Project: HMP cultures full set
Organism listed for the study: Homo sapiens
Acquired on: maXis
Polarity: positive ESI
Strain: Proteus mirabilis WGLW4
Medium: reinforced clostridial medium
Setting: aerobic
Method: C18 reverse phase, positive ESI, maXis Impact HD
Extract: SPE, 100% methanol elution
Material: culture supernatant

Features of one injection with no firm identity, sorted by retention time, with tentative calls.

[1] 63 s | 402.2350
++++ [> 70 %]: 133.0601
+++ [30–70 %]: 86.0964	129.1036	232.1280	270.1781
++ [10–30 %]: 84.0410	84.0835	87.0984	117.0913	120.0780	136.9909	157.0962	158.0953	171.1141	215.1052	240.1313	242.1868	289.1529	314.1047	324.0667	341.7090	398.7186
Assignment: Ion formula probably C17H32N5O6+. (p = 0.80).
Candidates for C17H31N5O6 [M+H]+, with the chance of each: CC(C)CC(N)C(=O)NCC(=O)NC(C(=O)NC(CC(N)=O)C(=O)O)C(C)C (in silico) 0.04; CCC(C)C(N)C(=O)NCC(=O)NC(C(=O)NC(CC(N)=O)C(=O)O)C(C)C (in silico) 0.03; CC(N)C(=O)NC(C(=O)NC(C(=O)NC(CC(N)=O)C(=O)O)C(C)C)C(C)C (in silico) 0.03; other 0.90
Peak formulas, by exact mass: m/z 86.0964 C5H12N+; m/z 117.0913 C6H13O2+; m/z 133.0601 C4H9N2O3+; m/z 157.0962 C7H13N2O2+; m/z 158.0953 C11H12N+; m/z 215.1052 C14H15O2+; m/z 232.1280 C9H18N3O4+; m/z 270.1781 C8H24N5O5+; m/z 289.1529 C16H21N2O3+

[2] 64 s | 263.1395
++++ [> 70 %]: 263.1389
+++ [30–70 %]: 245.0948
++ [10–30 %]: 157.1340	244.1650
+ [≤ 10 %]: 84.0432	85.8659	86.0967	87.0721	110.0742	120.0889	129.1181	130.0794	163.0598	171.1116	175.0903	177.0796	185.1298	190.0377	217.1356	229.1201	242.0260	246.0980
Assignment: Ion formula probably C14H19N2O3+. A better scan would help confirm this.

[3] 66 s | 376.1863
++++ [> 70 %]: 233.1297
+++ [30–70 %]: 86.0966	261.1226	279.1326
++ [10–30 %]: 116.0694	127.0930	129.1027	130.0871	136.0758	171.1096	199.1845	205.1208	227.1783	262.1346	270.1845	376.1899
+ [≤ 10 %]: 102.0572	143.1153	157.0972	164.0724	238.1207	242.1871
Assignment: Ion formula probably C19H26N3O5+. (p = 0.60).
Candidates for C19H25N3O5 [M+H]+, with the chance of each: Pro-Tyr-Pro, O=C(NC(Cc1ccc(O)cc1)C(=O)N1CCCC1C(=O)O)C1CCCN1 0.13; Tyr-Pro-Pro, NC(Cc1ccc(O)cc1)C(=O)N1CCCC1C(=O)N1CCCC1C(=O)O 0.08; O=C(NC(Cc1ccccc1O)C(=O)N1CCCC1C(=O)O)C1CCCN1 (in silico) 0.05; O=C(NC(Cc1cccc(O)c1)C(=O)N1CCCC1C(=O)O)C1CCCN1 (in silico) 0.04; other 0.70
Peak formulas, by exact mass: m/z 86.0966 C5H12N+; m/z 116.0694 C5H10NO2+; m/z 129.1027 C6H13N2O+; m/z 130.0871 C6H12NO2+; m/z 136.0758 C8H10NO+; m/z 157.0972 C7H13N2O2+; m/z 205.1208 C13H17O2+; m/z 227.1783 C17H23+; m/z 238.1207 C16H16NO+; m/z 261.1226 C14H17N2O3+; m/z 262.1346 C17H16N3+; m/z 270.1845 C18H24NO+; m/z 279.1326 C14H19N2O4+ (C5H7NO lost); m/z 376.1899 precursor

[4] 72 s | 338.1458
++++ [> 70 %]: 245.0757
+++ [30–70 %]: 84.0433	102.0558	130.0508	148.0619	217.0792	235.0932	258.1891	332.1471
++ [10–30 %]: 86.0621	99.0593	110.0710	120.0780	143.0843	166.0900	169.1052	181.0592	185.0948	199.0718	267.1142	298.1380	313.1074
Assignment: Neutral losses: SO3 to 258.1891. By mass alone: 102.0558 C4H8NO2+. No formula scored well. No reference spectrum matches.

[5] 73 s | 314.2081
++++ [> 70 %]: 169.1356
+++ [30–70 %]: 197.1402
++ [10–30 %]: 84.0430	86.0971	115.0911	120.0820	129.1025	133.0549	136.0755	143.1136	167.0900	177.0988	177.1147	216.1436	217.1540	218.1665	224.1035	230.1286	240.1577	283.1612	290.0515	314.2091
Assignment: Ion formula probably C15H28N3O4+. A better scan would help confirm this.

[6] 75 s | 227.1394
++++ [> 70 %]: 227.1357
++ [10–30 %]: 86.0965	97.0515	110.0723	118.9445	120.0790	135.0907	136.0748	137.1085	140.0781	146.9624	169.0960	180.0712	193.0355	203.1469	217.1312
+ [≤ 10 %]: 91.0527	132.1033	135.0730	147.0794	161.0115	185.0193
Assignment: Neutral losses: C3H9NO2 to 136.0748. By mass alone: 86.0965 C5H12N+. Commonly read as 86.0965 (leucine or isoleucine immonium), though other structures fit. No formula scored well. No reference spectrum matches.

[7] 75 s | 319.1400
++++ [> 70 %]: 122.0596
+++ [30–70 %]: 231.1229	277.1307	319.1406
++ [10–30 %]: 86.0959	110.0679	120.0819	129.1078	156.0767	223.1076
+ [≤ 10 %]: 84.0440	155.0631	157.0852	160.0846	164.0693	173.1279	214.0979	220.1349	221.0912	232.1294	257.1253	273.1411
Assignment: Ion C15H19N4O4+, likely [M+H]+ of C15H18N4O4; structure open. A better scan would help confirm this. (p = 0.75).
Peak formulas, by exact mass: m/z 84.0440 C4H6NO+; m/z 86.0959 C5H12N+; m/z 122.0596 C7H8NO+; m/z 156.0767 C6H10N3O2+; m/z 157.0852 C8H13O3+; m/z 164.0693 C9H10NO2+; m/z 214.0979 C12H12N3O+; m/z 221.0912 C11H13N2O3+ (C4H6N2O lost); m/z 223.1076 C11H15N2O3+ (C4H4N2O lost); m/z 231.1229 C12H15N4O+ (C3H4O3 lost); m/z 319.1406 precursor

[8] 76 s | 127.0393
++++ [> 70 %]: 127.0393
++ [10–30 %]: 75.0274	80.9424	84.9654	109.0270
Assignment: The ion is C6H7O3+.

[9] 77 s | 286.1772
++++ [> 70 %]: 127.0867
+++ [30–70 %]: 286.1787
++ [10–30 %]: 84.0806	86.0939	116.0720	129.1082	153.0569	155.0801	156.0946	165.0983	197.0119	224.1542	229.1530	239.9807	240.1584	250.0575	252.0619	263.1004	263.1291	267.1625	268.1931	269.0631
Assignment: By mass alone: 84.0806 C5H10N+. Commonly read as 84.0806 (lysine or pipecolate immonium), though other structures fit. Candidate ion formulas, none certain: C13H24N3O4+ 0.27. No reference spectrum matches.

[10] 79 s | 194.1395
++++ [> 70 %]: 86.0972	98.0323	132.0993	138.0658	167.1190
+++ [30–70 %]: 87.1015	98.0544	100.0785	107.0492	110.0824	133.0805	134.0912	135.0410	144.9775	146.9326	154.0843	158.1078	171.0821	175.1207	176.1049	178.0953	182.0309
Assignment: Ion formula probably C8H20NO4+. A better scan would help confirm this. Much of the strong signal is not assigned to this ion.

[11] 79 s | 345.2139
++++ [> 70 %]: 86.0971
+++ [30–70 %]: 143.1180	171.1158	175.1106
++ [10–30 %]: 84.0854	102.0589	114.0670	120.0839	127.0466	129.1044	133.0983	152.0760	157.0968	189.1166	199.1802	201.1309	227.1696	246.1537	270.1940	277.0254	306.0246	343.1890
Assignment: Ion formula probably C15H29N4O5+. A better scan would help confirm this. (p = 0.82).
Peak formulas, by exact mass: m/z 86.0971 C5H12N+; m/z 143.1180 C7H15N2O+; m/z 157.0968 C7H13N2O2+; m/z 171.1158 C13H15+; m/z 175.1106 C12H15O+; m/z 199.1802 C11H23N2O+

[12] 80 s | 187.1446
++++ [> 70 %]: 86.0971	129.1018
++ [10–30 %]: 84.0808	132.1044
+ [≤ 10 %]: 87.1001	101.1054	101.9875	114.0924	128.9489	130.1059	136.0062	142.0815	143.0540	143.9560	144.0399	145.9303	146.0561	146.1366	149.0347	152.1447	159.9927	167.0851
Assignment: Ion C9H19N2O2+, likely [M+H]+ of C9H18N2O2; structure open. A better scan would help confirm this. (p = 0.76).
Peak formulas, by exact mass: m/z 84.0808 C5H10N+; m/z 86.0971 C5H12N+; m/z 129.1018 C6H13N2O+ (C3H6O lost)

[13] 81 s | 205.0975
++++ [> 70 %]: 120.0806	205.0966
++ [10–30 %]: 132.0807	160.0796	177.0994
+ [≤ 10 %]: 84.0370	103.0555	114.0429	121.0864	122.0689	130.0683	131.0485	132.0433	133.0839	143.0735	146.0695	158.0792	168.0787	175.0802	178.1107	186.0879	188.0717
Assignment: Ion C11H13N2O2+, likely [M+H]+ of C11H12N2O2; structure open. A better scan would help confirm this. (p = 0.92).
Candidates for C11H12N2O2 [M+H]+, with the chance of each: O=C1CNC(=O)C(Cc2ccccc2)N1 0.38; 5-benzyl-1,3-diazinane-4,6-dione, O=C1NCNC(=O)C1Cc1ccccc1 0.03; other 0.59
Peak formulas, by exact mass: m/z 120.0806 C8H10N+ (C3H3NO2 lost); m/z 131.0485 C9H7O+ (C2H6N2O lost); m/z 132.0807 C9H10N+ (C2H3NO2 lost); m/z 205.0966 precursor

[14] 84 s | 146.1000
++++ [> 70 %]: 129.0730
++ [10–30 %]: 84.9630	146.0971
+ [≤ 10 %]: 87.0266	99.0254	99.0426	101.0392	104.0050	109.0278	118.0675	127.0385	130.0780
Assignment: Neutral losses: NH3 to 129.0730. Candidate ion formulas, none certain: C7H16NS+ 0.71. Top candidate: [M+H]+ of C7H15NS. If C7H16NS+: peaks explained: 129.0730 C7H13S+, 118.0675 C5H12NS+, 87.0266 C4H7S+. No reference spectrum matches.

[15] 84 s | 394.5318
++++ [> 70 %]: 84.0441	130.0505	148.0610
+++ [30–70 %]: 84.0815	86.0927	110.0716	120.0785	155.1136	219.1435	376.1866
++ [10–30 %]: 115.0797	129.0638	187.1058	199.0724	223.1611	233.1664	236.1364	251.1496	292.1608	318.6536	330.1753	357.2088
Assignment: By mass alone: 84.0815 C5H10N+, 84.0441 C4H6NO+. Commonly read as 84.0815 (lysine or pipecolate immonium), 84.0441 (glutamate or glutamine fragment), though other structures fit. No formula scored well. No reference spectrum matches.

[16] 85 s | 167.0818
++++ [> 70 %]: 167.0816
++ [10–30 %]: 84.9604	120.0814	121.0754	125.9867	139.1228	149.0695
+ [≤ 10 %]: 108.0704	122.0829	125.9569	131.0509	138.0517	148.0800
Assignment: Ion C8H11N2O2+, likely [M+H]+ of C8H10N2O2; structure open.

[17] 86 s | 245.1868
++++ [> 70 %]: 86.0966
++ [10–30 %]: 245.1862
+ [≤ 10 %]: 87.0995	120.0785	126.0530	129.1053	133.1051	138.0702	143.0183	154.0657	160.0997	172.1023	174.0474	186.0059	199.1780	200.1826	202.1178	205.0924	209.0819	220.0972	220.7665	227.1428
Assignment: Ion C12H25N2O3+, likely [M+H]+ of C12H24N2O3; structure open. Class: Carboxylic acids and derivatives. A better scan would help confirm this. (p = 0.88).
Candidates for C12H24N2O3 [M+H]+, with the chance of each: Leucylleucine, CC(C)CC(N)C(=O)NC(CC(C)C)C(=O)O 0.09; H-Leu-Ile-OH, CCC(C)C(NC(=O)C(N)CC(C)C)C(=O)O 0.08; H-Ile-Leu-OH, CCC(C)C(N)C(=O)NC(CC(C)C)C(=O)O 0.04; other 0.79
Peak formulas, by exact mass: m/z 86.0966 C5H12N+; m/z 245.1862 precursor

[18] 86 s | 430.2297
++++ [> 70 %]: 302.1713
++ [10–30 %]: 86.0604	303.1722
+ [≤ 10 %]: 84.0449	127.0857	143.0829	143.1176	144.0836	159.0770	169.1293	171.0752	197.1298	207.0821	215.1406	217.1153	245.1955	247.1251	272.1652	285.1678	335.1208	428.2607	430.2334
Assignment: Ion C18H32N5O7+, likely [M+H]+ of C18H31N5O7; structure open. A better scan would help confirm this. (p = 0.91).
Candidates for C18H31N5O7 [M+H]+, with the chance of each: CC(C)CC(NC(=O)CN)C(=O)N1CC(O)CC1C(=O)NCC(=O)NC(C)C(=O)O (in silico) 0.08; CCC(C)C(NC(=O)CN)C(=O)N1CC(O)CC1C(=O)NCC(=O)NC(C)C(=O)O (in silico) 0.03; other 0.89
Peak formulas, by exact mass: m/z 86.0604 C4H8NO+; m/z 143.1176 C7H15N2O+; m/z 171.0752 C7H11N2O3+; m/z 215.1406 C13H17N3+•; m/z 285.1678 C15H25O5+; m/z 302.1713 C13H24N3O5+; m/z 430.2334 precursor

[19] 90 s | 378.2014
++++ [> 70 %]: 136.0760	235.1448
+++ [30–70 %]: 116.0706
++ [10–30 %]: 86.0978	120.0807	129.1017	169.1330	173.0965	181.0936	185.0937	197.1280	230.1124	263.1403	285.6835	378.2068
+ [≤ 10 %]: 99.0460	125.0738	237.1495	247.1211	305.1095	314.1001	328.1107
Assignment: [M+H]+ of C19H27N3O5; a weak lead is Tyr-Val-Pro, CC(C)C(NC(=O)C(N)Cc1ccc(O)cc1)C(=O)N1CCCC1C(=O)O or something close to it. (p = 0.63).
Candidates for C19H27N3O5 [M+H]+, with the chance of each: Tyr-Val-Pro, CC(C)C(NC(=O)C(N)Cc1ccc(O)cc1)C(=O)N1CCCC1C(=O)O 0.63; Val-Tyr-Pro, CC(C)C(N)C(=O)NC(Cc1ccc(O)cc1)C(=O)N1CCCC1C(=O)O 0.06; other 0.31
Peak formulas, by exact mass: m/z 116.0706 C5H10NO2+; m/z 120.0807 C8H10N+; m/z 129.1017 C6H13N2O+; m/z 136.0760 C8H10NO+; m/z 169.1330 C9H17N2O+; m/z 173.0965 C12H13O+; m/z 185.0937 C11H11N3+•; m/z 197.1280 C10H17N2O2+; m/z 230.1124 C9H16N3O4+; m/z 235.1448 C13H19N2O2+; m/z 247.1211 C17H15N2+

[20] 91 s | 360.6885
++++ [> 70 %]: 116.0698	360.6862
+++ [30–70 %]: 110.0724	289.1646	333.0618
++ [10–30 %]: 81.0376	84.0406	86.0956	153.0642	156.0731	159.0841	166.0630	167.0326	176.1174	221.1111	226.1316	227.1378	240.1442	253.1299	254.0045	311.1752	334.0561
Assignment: By mass alone: 116.0698 C5H10NO2+, 86.0956 C5H12N+. Commonly read as 86.0956 (leucine or isoleucine immonium), though other structures fit. No formula scored well. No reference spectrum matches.

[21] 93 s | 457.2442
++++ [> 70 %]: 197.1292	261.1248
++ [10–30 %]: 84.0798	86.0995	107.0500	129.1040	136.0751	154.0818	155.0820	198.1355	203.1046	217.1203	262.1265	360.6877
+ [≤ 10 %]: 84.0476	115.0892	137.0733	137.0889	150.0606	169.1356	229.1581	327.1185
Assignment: Ion formula probably C24H33N4O5+. (p = 0.58).
Candidates for C24H32N4O5 [M+H]+, with the chance of each: Mabetailiamide, CC(C)C1NC(=O)C2CCCN2C(=O)C(Cc2ccc(O)cc2)NC(=O)C2CCCN2C1=O 0.05; Tyr-Lys-Phe, NCCCCC(NC(=O)C(N)Cc1ccc(O)cc1)C(=O)NC(Cc1ccccc1)C(=O)O 0.04; Phe-Tyr-Lys, NCCCCC(NC(=O)C(Cc1ccc(O)cc1)NC(=O)C(N)Cc1ccccc1)C(=O)O 0.03; other 0.88
Peak formulas, by exact mass: m/z 84.0798 C5H10N+; m/z 107.0500 C7H7O+; m/z 136.0751 C8H10NO+; m/z 154.0818 C3H12N3O4+; m/z 155.0820 C7H11N2O2+; m/z 197.1292 C10H17N2O2+; m/z 229.1581 C16H21O+

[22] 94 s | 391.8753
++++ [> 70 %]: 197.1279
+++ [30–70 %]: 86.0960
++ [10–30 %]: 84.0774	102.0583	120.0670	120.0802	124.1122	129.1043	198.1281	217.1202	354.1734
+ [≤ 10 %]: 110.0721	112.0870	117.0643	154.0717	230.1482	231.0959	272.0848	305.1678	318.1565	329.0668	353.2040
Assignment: By mass alone: 124.1122 C8H14N+, 120.0802 C8H10N+, 117.0643 C4H9N2O2+, 86.0960 C5H12N+. Commonly read as 120.0802 (phenylalanine immonium), 86.0960 (leucine or isoleucine immonium), though other structures fit. No formula scored well. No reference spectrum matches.
